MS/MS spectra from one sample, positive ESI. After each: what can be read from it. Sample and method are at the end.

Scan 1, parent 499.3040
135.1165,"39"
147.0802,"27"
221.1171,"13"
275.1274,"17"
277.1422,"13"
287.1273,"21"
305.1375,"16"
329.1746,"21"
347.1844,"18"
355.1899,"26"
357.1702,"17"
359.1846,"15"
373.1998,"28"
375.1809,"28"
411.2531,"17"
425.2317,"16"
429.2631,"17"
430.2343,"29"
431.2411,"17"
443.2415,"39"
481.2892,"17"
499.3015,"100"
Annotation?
Likely formula C30H42O6 ([M+H]+, ion C30H43O6+). Observed at 8.8 min.
Fragment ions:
  135.1165: C10H15+
  147.0802: C10H11O+
  221.1171: C13H17O3+
  275.1274: C16H19O4+
  277.1422: C16H21O4+
  287.1273: C17H19O4+
  305.1375: C17H21O5+
  329.1746: C20H25O4+
  347.1844: C20H27O5+
  355.1899: C22H27O4+
  357.1702: C21H25O5+
  359.1846: C21H27O5+
  373.1998: C22H29O5+
  411.2531: C26H35O4+ (C4H8O2 lost)
  425.2317: C26H33O5+ (C4H10O lost)
  429.2631: C26H37O5+ (C4H6O lost)
  430.2343: C25H34O6+•
  431.2411: C25H35O6+ (C5H8 lost)
  443.2415: C26H35O6+ (C4H8 lost)
  499.3015: precursor

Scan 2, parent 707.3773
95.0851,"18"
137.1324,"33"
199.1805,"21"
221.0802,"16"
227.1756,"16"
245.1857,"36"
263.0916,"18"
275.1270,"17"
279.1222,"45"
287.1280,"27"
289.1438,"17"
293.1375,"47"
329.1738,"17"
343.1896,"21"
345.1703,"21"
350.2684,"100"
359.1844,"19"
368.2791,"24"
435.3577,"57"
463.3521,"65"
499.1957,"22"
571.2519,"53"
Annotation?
Candidate ion formulas, none certain: C42H51N4O6+, score 0.16. By mass alone: 137.1324 C10H17+, 95.0851 C7H11+. Observed at 8.8 min.

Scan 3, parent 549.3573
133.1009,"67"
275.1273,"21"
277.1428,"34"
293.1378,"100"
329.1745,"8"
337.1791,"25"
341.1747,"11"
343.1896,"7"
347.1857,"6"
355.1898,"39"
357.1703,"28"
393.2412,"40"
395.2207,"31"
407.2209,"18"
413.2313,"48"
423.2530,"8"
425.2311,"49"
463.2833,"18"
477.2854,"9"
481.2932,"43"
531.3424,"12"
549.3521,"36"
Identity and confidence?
Ion formula probably C36H45N4O+. A better scan would help confirm this. Observed at 8.8 min.
Fragment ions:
  133.1009: C10H13+
  275.1273: C17H15N4+
  293.1378: C17H17N4O+
  329.1745: C21H21N4+
  341.1747: C22H21N4+
  343.1896: C22H23N4+
  347.1857: C21H23N4O+
  355.1898: C23H23N4+
  357.1703: C22H21N4O+
  395.2207: C26H27N4+
  407.2209: C27H27N4+
  413.2313: C26H29N4O+
  423.2530: C28H31N4+
  425.2311: C27H29N4O+
  463.2833: C31H35N4+ (C5H10O lost)
  481.2932: C31H37N4O+ (C5H8 lost)
  549.3521: precursor

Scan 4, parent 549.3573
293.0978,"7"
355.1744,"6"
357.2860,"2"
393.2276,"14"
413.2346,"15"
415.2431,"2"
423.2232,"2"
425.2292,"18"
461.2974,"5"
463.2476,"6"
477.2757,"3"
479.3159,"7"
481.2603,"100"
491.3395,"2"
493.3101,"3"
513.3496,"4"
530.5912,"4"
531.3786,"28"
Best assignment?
Ion formula probably C36H45N4O+. A better scan would help confirm this. Some main peaks are unassigned, so the spectrum may be mixed. Observed at 8.8 min.

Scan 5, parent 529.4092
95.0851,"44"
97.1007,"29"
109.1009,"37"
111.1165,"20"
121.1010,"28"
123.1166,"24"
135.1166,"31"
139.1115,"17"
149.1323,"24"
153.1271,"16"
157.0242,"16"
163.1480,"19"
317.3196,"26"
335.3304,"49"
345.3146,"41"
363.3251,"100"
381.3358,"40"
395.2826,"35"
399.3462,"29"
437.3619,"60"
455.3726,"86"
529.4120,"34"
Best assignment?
Ion formula probably C30H57O7+. Observed at 8.8 min.
Fragment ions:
  95.0851: C7H11+
  97.1007: C7H13+
  109.1009: C8H13+
  111.1165: C8H15+
  121.1010: C9H13+
  123.1166: C9H15+
  135.1166: C10H15+
  139.1115: C9H15O+
  149.1323: C11H17+
  153.1271: C10H17O+
  163.1480: C12H19+
  317.3196: C23H41+
  335.3304: C23H43O+
  363.3251: C24H43O2+
  381.3358: C24H45O3+
  399.3462: C24H47O4+
  437.3619: C27H49O4+ (C3H8O3 lost)
  455.3726: C27H51O5+ (C3H6O2 lost)
  529.4120: precursor

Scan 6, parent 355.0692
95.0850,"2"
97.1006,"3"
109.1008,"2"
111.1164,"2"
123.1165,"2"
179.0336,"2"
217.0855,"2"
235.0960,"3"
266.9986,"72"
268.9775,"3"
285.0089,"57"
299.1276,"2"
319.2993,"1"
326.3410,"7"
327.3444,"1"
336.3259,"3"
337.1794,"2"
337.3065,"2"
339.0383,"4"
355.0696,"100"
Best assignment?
Reads as siloxane background ion. Observed at 8.8 min.

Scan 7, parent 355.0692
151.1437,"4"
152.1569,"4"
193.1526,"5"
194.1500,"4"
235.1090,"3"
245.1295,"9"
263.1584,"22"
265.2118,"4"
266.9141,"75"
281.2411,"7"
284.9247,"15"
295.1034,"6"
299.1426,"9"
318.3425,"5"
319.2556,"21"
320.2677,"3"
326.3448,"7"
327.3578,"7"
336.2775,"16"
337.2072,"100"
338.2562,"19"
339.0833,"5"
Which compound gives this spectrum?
Reads as siloxane background ion. A better scan would help confirm this. Observed at 8.8 min.

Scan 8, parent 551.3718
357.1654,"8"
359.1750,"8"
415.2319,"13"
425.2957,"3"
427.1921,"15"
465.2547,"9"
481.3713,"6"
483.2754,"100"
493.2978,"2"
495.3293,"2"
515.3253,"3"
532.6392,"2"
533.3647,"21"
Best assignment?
Ion formula probably C35H51O5+. A better scan would help confirm this. Some main peaks are unassigned, so the spectrum may be mixed. Observed at 8.8 min.

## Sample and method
Source given for the study: soil microbial community
Instrument: LTQ Orbitrap Velos Pro
Preparation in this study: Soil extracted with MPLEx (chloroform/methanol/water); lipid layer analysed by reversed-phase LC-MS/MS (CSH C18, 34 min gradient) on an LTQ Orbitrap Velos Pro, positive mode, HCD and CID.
Sample metadata: material: arid grassland soil; treatment: rewetting with water to 19% gravimetric water; method: LC-MS/MS positive mode, reversed-phase lipidomics; time: 180 min after wet-up
Project: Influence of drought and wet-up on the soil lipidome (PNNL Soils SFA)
